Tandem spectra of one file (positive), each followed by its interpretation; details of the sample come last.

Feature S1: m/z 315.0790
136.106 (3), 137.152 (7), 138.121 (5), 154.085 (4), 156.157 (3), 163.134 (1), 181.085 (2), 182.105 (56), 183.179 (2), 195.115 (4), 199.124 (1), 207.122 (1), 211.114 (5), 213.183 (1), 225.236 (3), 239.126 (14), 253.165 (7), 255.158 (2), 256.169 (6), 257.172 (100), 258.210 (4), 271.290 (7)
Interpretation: Tentative composition C10H16N2NaO8+. This scan alone may not settle the call. Some main peaks are unassigned, so the spectrum may be mixed. Eluted at 2.8 min.

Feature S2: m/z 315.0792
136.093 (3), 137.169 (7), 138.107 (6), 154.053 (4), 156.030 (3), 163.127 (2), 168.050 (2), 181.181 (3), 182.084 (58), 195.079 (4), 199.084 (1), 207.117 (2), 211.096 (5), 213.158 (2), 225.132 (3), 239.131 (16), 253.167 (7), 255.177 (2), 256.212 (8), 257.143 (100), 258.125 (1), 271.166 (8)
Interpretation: Tentative composition C10H16N2NaO8+. This scan alone may not settle the call. Some main peaks are unassigned, so the spectrum may be mixed. Eluted at 2.8 min.

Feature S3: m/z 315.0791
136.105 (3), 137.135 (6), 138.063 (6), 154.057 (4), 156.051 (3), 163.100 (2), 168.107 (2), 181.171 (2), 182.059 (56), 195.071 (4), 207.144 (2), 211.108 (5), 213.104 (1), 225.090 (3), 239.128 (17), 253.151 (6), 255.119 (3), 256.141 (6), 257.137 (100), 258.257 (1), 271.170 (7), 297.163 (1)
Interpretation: Tentative composition C10H16N2NaO8+. This scan alone may not settle the call. Some main peaks are unassigned, so the spectrum may be mixed. Eluted at 2.8 min.

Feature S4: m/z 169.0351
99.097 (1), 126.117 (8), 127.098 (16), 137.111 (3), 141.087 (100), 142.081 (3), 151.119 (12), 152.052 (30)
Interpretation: Tentative composition C5H5N4O3+. This scan alone may not settle the call. Some main peaks are unassigned, so the spectrum may be mixed. Eluted at 2.8 min.

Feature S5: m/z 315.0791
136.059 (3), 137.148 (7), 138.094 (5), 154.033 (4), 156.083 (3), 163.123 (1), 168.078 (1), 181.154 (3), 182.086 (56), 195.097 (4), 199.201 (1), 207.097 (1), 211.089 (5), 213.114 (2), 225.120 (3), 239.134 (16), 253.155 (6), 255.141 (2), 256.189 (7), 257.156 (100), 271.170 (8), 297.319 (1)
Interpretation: Tentative composition C10H16N2NaO8+. This scan alone may not settle the call. Some main peaks are unassigned, so the spectrum may be mixed. Eluted at 2.9 min.

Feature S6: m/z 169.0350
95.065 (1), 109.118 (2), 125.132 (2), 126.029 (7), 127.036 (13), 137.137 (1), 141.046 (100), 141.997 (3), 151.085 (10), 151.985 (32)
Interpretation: [M+H]+ of C5H4N4O3; best candidate, uncertain: Uric acid, O=c1[nH]c(=O)c2[nH]c(O)nc2[nH]1. Some main peaks are unassigned, so the spectrum may be mixed. Eluted at 2.9 min.

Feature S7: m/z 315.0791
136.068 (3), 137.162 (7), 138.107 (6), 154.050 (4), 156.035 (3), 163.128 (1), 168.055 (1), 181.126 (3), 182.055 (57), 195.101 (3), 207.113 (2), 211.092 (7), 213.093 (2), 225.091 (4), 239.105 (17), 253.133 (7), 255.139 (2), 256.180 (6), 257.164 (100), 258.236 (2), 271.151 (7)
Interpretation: Tentative composition C10H16N2NaO8+. This scan alone may not settle the call. Some main peaks are unassigned, so the spectrum may be mixed. Eluted at 2.9 min.

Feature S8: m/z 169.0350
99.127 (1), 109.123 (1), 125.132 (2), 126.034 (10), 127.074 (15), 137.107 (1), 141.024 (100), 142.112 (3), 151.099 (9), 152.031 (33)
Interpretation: Tentative composition C5H5N4O3+. This scan alone may not settle the call. Some main peaks are unassigned, so the spectrum may be mixed. Eluted at 2.9 min.

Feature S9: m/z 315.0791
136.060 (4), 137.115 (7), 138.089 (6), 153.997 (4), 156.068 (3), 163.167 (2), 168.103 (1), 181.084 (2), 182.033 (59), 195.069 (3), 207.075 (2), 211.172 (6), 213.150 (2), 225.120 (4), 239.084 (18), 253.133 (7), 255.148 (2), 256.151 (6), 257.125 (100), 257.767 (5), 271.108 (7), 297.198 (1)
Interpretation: Tentative composition C10H16N2NaO8+. This scan alone may not settle the call. Some main peaks are unassigned, so the spectrum may be mixed. Eluted at 2.9 min.

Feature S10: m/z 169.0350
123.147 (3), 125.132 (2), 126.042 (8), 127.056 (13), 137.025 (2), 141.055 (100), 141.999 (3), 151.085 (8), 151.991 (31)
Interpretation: Tentative composition C5H5N4O3+. This scan alone may not settle the call. Some main peaks are unassigned, so the spectrum may be mixed. Eluted at 2.9 min.

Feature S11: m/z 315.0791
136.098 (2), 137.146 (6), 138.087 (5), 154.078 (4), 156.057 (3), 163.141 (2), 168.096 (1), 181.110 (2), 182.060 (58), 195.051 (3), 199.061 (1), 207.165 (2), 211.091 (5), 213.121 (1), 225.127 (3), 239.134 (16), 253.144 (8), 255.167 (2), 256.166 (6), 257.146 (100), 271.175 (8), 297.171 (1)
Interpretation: Tentative composition C10H16N2NaO8+. This scan alone may not settle the call. Some main peaks are unassigned, so the spectrum may be mixed. Eluted at 2.9 min.

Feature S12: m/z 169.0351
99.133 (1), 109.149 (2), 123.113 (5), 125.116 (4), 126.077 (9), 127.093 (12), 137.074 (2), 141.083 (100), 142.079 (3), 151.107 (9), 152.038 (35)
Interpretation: Tentative composition C5H5N4O3+. This scan alone may not settle the call. Some main peaks are unassigned, so the spectrum may be mixed. Eluted at 2.9 min.

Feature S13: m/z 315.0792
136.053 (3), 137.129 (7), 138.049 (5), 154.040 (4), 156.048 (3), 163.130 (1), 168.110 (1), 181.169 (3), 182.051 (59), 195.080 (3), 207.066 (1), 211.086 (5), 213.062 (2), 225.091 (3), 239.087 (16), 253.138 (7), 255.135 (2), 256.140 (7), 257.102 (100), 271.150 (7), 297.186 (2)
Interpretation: The ion is C10H16N2NaO8+. This scan alone may not settle the call. Some main peaks are unassigned, so the spectrum may be mixed. Eluted at 2.9 min.

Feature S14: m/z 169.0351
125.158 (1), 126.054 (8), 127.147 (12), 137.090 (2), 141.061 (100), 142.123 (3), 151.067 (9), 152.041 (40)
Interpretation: Tentative composition C5H5N4O3+. This scan alone may not settle the call. Some main peaks are unassigned, so the spectrum may be mixed. Eluted at 2.9 min.

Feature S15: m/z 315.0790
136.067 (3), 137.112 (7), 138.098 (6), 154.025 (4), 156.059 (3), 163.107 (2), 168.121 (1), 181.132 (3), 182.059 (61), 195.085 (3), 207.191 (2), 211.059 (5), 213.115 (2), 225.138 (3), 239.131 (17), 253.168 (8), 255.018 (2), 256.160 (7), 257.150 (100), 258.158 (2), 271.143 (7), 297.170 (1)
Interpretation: Tentative composition C10H16N2NaO8+. This scan alone may not settle the call. Some main peaks are unassigned, so the spectrum may be mixed. Eluted at 2.9 min.

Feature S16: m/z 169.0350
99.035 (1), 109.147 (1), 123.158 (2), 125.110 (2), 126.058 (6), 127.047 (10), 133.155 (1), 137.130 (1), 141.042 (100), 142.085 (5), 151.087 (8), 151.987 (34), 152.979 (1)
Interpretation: [M+H]+ of C5H4N4O3, probably Uric acid, O=c1[nH]c(=O)c2[nH]c(O)nc2[nH]1. This scan alone may not settle the call. Confidence 0.72. Eluted at 2.9 min.
Peaks:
- m/z 141.042 C4H5N4O2+
Ranked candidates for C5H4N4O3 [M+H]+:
- Uric acid, O=c1[nH]c(=O)c2[nH]c(O)nc2[nH]1, p=0.72
- none of these, p=0.28

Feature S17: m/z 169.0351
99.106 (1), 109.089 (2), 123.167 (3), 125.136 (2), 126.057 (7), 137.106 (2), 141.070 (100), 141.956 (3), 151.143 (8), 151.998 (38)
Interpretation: Tentative composition C5H5N4O3+. This scan alone may not settle the call. Some main peaks are unassigned, so the spectrum may be mixed. Eluted at 2.9 min.

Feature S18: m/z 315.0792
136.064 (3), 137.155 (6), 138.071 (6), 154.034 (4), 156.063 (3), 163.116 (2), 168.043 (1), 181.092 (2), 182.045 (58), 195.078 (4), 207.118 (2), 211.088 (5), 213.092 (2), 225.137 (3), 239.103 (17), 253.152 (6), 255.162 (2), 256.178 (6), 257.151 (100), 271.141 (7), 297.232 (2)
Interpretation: Tentative composition C10H16N2NaO8+. This scan alone may not settle the call. Some main peaks are unassigned, so the spectrum may be mixed. Eluted at 2.9 min.

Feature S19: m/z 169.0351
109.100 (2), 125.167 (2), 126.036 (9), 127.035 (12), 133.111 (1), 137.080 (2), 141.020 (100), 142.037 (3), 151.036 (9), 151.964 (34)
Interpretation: Tentative composition C5H5N4O3+. This scan alone may not settle the call. Some main peaks are unassigned, so the spectrum may be mixed. Eluted at 3.0 min.

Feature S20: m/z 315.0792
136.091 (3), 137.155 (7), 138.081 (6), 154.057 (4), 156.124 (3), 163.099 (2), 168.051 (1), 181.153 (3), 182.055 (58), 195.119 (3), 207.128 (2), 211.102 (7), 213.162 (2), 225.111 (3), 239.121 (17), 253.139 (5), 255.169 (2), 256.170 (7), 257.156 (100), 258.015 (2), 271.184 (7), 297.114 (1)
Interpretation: Tentative composition C10H16N2NaO8+. This scan alone may not settle the call. Some main peaks are unassigned, so the spectrum may be mixed. Eluted at 3.0 min.

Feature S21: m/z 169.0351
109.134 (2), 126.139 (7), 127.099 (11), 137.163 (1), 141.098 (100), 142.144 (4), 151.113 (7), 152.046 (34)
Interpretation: Tentative composition C5H5N4O3+. This scan alone may not settle the call. Some main peaks are unassigned, so the spectrum may be mixed. Eluted at 3.0 min.

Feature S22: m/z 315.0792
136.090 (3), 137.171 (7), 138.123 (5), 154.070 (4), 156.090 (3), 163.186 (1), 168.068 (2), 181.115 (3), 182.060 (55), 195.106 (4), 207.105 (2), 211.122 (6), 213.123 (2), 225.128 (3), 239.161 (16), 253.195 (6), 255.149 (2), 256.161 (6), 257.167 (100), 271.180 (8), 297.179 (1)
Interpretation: Tentative composition C10H16N2NaO8+. This scan alone may not settle the call. Some main peaks are unassigned, so the spectrum may be mixed. Eluted at 3.0 min.

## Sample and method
Sample origin: Homo sapiens
MS platform: LTQ Orbitrap Velos (Thermo Scientific)
Material: maternal plasma
Project: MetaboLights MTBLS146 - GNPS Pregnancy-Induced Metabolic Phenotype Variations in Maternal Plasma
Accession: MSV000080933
